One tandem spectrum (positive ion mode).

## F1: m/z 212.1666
75.032,8.0 97.090,6.7 123.113,11.2 130.086,72.4(C6H12NO2+) 146.087,9.0 153.083,9.0 153.157,10.3 170.190,14.1 171.097,7.0 195.095,7.0 198.090,5.8 212.165,100.0(C12H22NO2+ (precursor))
-> C12H22NO2+; most likely C12H21NO2 as [M+H]+. No structure assigned. This scan alone may not settle the call. Elutes at 14.6 min.
Chance of each structure for C12H21NO2 [M+H]+: cyclohexyl piperidine-2-carboxylate, O=C(OC1CCCCC1)C1CCCCN1: 0.15 | 1-cyclohexylpiperidine-2-carboxylic acid, O=C(O)C1CCCCN1C1CCCCC1: 0.06 | not listed: 0.79

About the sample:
Source: Mus musculus
Acquired on: maXis
Sample: strain: C57Bl/6; material: feces; genotype: Iga knockout; antibiotics: none; treatment: high-fat diet; extract: ethanol-water (9:1); health: obese no IgA; time: 11 months; method: reverse phase C18, ESI positive, maXis Impact HD
Project: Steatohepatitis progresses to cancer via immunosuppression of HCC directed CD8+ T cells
